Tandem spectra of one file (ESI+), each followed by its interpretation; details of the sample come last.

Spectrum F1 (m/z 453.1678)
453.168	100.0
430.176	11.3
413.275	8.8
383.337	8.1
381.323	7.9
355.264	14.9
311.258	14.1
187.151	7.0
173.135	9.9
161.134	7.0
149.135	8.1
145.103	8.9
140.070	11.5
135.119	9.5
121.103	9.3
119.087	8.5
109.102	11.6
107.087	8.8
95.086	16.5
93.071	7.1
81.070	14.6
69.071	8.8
Small ions: 95.086 C7H11+, 93.071 C7H9+, 81.070 C6H9+, 69.071 C5H9+. Retention 295 s.

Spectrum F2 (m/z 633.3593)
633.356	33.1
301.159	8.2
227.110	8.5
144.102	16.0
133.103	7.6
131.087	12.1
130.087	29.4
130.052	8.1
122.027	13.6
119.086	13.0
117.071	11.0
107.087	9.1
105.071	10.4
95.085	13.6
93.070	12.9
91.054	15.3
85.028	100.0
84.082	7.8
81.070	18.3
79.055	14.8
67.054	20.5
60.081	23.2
Small ions: 119.086 C9H11+, 105.071 C8H9+, 95.085 C7H11+, 93.070 C7H9+, 91.054 C7H7+, 85.028 C4H5O2+, 84.082 C5H10N+, 81.070 C6H9+, 79.055 C6H7+, 67.054 C5H7+, 60.081 C3H10N+. Often a marker: 91.054 (benzyl or tropylium), 85.028 (the acylcarnitine marker); isomers are possible. Retention 293 s.

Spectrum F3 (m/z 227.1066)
227.107	100.0 [precursor]
212.083	6.0 [C14H12O2+•]
209.096	2.9 [C15H13O+ (loss of H2O)]
195.081	4.9 [C14H11O+ (loss of CH4O)]
194.073	3.8 [C14H10O+•]
167.086	8.7 [C13H11+ (loss of C2H4O2)]
150.063	3.6
149.060	29.5 [C9H9O2+ (loss of C6H6)]
143.086	9.0 [C11H11+ (loss of C4H4O2)]
135.044	6.9 [C8H7O2+ (loss of C7H8)]
131.086	5.9 [C10H11+ (loss of C5H4O2)]
129.070	6.7 [C10H9+ (loss of C5H6O2)]
123.044	6.4 [C7H7O2+]
121.065	17.2 [C8H9O+]
118.073	4.4
117.070	36.5 [C9H9+]
115.054	3.0 [C9H7+]
107.049	2.9 [C7H7O+]
105.070	4.6 [C8H9+]
103.054	5.0 [C8H7+]
97.028	4.6 [C5H5O2+]
91.054	19.8 [C7H7+]
Tentatively Pinosylvin methyl ether, COc1cc(O)cc(C=Cc2ccccc2)c1 (C15H14O2, [M+H]+). Class: Stilbenes. Confidence 0.65. Retention 294 s.
Candidates for C15H14O2 [M+H]+, with the chance of each: Pinosylvin methyl ether, COc1cc(O)cc(C=Cc2ccccc2)c1: 0.65; C=C1C(OC)=CC(=O)C1C=Cc1ccccc1: 0.04; 5-methoxy-2-[(E)-2-phenylethenyl]phenol, COc1ccc(C=Cc2ccccc2)c(O)c1: 0.03; something else: 0.28

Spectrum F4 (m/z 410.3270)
358.282	31.8
357.279	100.0 [C24H37O2+ (loss of 2 H2O + NH3)]
339.268	5.2 [C24H35O+ (loss of H9NO3)]
275.200	6.7
221.153	5.2 [C14H21O2+]
215.180	6.6 [C16H23+]
201.164	4.8 [C15H21+]
195.138	4.5 [C12H19O2+]
189.164	6.8 [C14H21+]
175.148	10.5 [C13H19+]
163.148	4.5 [C12H19+]
161.132	15.2 [C12H17+]
155.010	5.3
149.133	10.7 [C11H17+]
147.117	11.4 [C11H15+]
135.117	17.2 [C10H15+]
133.101	6.4 [C10H13+]
121.101	7.4 [C9H13+]
109.101	5.5 [C8H13+]
107.086	7.5 [C8H11+]
95.085	9.9 [C7H11+]
81.070	10.1 [C6H9+]
Likely Deoxycholic acid, CC(CCC(=O)O)C1CCC2C3CCC4CC(O)CCC4(C)C3CC(O)C12C or a close isomer (C24H40O4, [M+NH4]+). Class: Steroids and steroid derivatives. Confidence 0.84. Retention 297 s.
Candidates for C24H40O4 [M+NH4]+, with the chance of each: Deoxycholic acid, CC(CCC(=O)O)C1CCC2C3CCC4CC(O)CCC4(C)C3CC(O)C12C: 0.41; Hyodeoxycholic acid, CC(CCC(=O)O)C1CCC2C3CC(O)C4CC(O)CCC4(C)C3CCC12C: 0.08; ChenoDeoxyCholic acid, CC(CCC(=O)O)C1CCC2C3C(O)CC4CC(O)CCC4(C)C3CCC12C: 0.08; CC(CCC(=O)O)C1CCC2C3CCC4CC(O)CCC4(C)C3C(O)CC12C: 0.04; 11beta,12beta-Dihydroxy-5beta-cholan-24-oic Acid, CC(CCC(=O)O)C1CCC2C3CCC4CCCCC4(C)C3C(O)C(O)C12C: 0.04; something else: 0.35

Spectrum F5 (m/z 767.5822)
358.282	28.3
357.279	100.0 [C24H37O2+]
357.238	4.8
339.268	14.0 [C24H35O+]
321.257	6.3 [C24H33+]
275.200	4.5 [C18H27O2+]
247.169	5.5 [C16H23O2+]
243.210	5.6 [C18H27+]
229.195	4.4 [C17H25+]
221.154	6.1 [C14H21O2+]
215.179	8.7 [C16H23+]
195.138	6.5 [C12H19O2+]
189.164	4.7 [C14H21+]
175.148	6.6 [C13H19+]
161.132	6.4 [C12H17+]
149.133	6.0 [C11H17+]
147.117	5.5 [C11H15+]
135.117	7.8 [C10H15+]
121.101	5.1 [C9H13+]
109.101	4.5 [C8H13+]
95.085	5.3 [C7H11+]
81.070	6.5 [C6H9+]
Tentatively CC(CCC(=O)OC1CCC2(C)C(CCC3C2CC(O)C2(C)C(C(C)CCC(=O)O)CCC32)C1)C1CCC2C3CCC4CC(O)CCC4(C)C3CC(O)C12C or a related isomer (C48H78O7, [M+H]+). Class: Steroids and steroid derivatives. Confidence 0.51. Retention 299 s.

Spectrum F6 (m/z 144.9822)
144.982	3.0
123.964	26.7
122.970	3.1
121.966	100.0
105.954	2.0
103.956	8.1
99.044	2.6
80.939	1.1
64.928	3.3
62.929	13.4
Reads as inorganic or metal-containing ion. Confidence 0.80. Retention 302 s.

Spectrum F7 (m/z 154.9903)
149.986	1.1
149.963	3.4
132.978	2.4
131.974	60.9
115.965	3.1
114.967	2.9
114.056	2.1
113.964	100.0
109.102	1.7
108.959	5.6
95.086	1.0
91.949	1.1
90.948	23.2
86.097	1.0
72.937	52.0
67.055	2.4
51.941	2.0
Reads as inorganic or metal-containing ion. Confidence 0.80. Retention 292 s.

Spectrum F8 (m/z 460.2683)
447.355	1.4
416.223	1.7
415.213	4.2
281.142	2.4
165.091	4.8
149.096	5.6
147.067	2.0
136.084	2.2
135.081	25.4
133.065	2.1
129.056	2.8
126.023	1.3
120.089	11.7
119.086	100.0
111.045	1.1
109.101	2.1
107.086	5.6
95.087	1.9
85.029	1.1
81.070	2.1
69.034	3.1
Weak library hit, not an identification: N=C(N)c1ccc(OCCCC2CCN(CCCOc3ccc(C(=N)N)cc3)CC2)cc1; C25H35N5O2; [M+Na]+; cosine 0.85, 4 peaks. Small ions: 119.086 C9H11+, 107.086 C8H11+. Retention 295 s.

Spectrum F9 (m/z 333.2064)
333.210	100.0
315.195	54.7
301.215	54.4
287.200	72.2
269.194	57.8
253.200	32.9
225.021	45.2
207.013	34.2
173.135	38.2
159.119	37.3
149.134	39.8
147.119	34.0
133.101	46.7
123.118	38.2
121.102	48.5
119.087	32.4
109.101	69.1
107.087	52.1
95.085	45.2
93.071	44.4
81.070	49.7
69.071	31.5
Mass differences fit H2O to 315.195, CH2O2 to 287.200. Small ions: 133.101 C10H13+, 121.102 C9H13+, 109.101 C8H13+, 95.085 C7H11+, 93.071 C7H9+, 81.070 C6H9+, 69.071 C5H9+. Retention 293 s.

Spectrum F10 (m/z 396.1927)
380.192	4.6
379.184	30.5
378.181	100.0 [C22H24N3O3+ (loss of H2O)]
378.113	3.0
348.177	3.6
320.177	3.8
319.166	9.1 [C17H23N2O4+ (loss of C5H3N)]
318.159	5.3 [C20H20N3O+ (loss of C2H6O3)]
304.143	5.6 [C19H18N3O+ (loss of C3H8O3)]
301.163	2.5
278.133	2.4
272.132	2.7
199.115	2.9
159.082	2.4
158.074	2.8
145.078	2.5
133.066	3.0
119.086	46.3 [C9H11+]
107.087	3.0
95.086	2.3
85.028	6.6 [C4H5O2+]
81.071	3.5
Tentative composition C22H26N3O4+. Confidence 0.59. Retention 292 s.

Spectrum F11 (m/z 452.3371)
358.282	32.3
357.279	100.0 [C24H37O2+ (loss of C2H9NO3)]
339.268	13.3 [C24H35O+]
321.257	6.2 [C24H33+]
247.169	6.1 [C16H23O2+]
243.210	5.5 [C18H27+]
221.154	7.1 [C14H21O2+]
215.179	10.8 [C16H23+]
195.138	7.4 [C12H19O2+]
175.148	7.1 [C13H19+]
161.132	7.3 [C12H17+]
149.133	6.9 [C11H17+]
147.117	6.6 [C11H15+]
135.117	9.1 [C10H15+]
121.101	6.0 [C9H13+]
109.101	5.2 [C8H13+]
107.086	5.2 [C8H11+]
104.107	10.6
95.085	6.1 [C7H11+]
81.070	7.7 [C6H9+]
61.040	5.6
60.045	19.9
Tentatively CC(=O)OC1CCC2(C)C(CCC3C2CC(O)C2(C)C(C(C)CCC(=O)O)CCC32)C1 or a related isomer (C26H42O5, [M+NH4]+). Class: Steroids and steroid derivatives. Confidence 0.51. Retention 301 s.
Candidates for C26H42O5 [M+NH4]+, with the chance of each: CC(=O)OC1CC2CC(O)CCC2(C)C2CCC3(C)C(C(C)CCC(=O)O)CCC3C12: 0.11; CC(=O)OC1CCC2(C)C(CCC3C2CC(O)C2(C)C(C(C)CCC(=O)O)CCC32)C1: 0.10; CC(=O)OC1CCC2(C)C(C1)CC(O)C1C2CCC2(C)C(C(C)CCC(=O)O)CCC12: 0.09; CC(=O)OC1CC2C(CCC3CC(O)CCC32C)C2CCC(C(C)CCC(=O)O)C12C: 0.05; something else: 0.65

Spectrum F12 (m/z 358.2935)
275.200	38.5
221.154	36.0
215.179	49.0
201.164	45.9
189.164	35.2 [C14H21+]
175.148	54.4 [C13H19+]
163.148	30.4 [C12H19+]
162.136	34.4
161.132	100.0 [C12H17+]
149.133	58.5 [C11H17+]
147.117	80.6 [C11H15+]
135.117	97.1 [C10H15+]
133.101	54.8 [C10H13+]
121.101	61.6 [C9H13+]
119.086	43.7 [C9H11+]
109.101	61.9 [C8H13+]
107.085	62.9 [C8H11+]
105.070	33.9 [C8H9+]
95.085	83.3 [C7H11+]
93.070	35.4 [C7H9+]
83.086	40.3 [C6H11+]
81.070	80.6 [C6H9+]
Ion formula C20H40NO4+; adduct and structure open. Class: Fatty Acyls. This scan alone may not settle the call. Confidence 0.95. Retention 296 s.

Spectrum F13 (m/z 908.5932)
518.315	1.9
517.310	12.6
516.307	39.4 [C28H42N3O6+]
459.242	1.9
458.237	8.6
457.233	33.1 [C25H33N2O6+]
413.206	1.1
359.285	1.7
358.282	4.1
357.279	6.5 [C24H37O2+]
339.268	1.1
311.257	4.8 [C19H35O3+]
184.074	2.0
146.982	13.2
105.110	5.6
104.107	100.0 [C5H14NO+]
86.097	14.3 [C5H12N+]
Tentative composition C52H82N3O10+. Another ion of the same compound would help confirm this. Confidence 0.53. Retention 302 s.

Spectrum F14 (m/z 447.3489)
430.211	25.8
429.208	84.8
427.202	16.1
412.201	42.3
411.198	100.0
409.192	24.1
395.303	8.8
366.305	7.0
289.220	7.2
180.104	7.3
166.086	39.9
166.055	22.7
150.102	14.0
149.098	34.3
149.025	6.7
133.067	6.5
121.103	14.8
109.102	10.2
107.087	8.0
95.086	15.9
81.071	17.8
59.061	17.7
Small ions: 109.102 C8H13+, 107.087 C8H11+, 95.086 C7H11+, 81.071 C6H9+, 59.061 C2H7N2+. Retention 300 s.

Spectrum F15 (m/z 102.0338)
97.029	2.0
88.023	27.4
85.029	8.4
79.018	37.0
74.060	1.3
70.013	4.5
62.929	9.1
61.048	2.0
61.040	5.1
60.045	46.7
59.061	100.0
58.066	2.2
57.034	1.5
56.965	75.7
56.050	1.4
No annotation. Retention 298 s.

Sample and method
Organism: Mus musculus
Mass spectrometer: Q-Exactive
Preparation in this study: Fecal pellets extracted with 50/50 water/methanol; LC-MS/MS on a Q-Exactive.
Sample metadata: extract: 50/50 water/methanol; treatment: intermittent hypoxia (IHH); dose: 8 weeks; genotype: LDLR knockout; time: collection 9; cage: 2; setting: In chamber; latitude and longitude as deposited: 32.84 N, 117.26 W; medium: high-fat diet; material: feces
Data set: Mouse Fecal Metabolites
Accession: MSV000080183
